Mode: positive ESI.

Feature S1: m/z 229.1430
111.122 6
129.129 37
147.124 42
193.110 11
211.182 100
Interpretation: Best ion formula, uncertain: C12H21O4+. This scan alone may not settle the call. Much of the strong signal is not assigned to this ion. Retention 7.1 min.

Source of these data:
Organism or sample type: Homo sapiens
Acquired on: LTQ Orbitrap Velos (Thermo Scientific)
Preparation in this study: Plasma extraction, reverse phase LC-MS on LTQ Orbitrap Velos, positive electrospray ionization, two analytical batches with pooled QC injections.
Sample metadata: material: maternal plasma
Dataset: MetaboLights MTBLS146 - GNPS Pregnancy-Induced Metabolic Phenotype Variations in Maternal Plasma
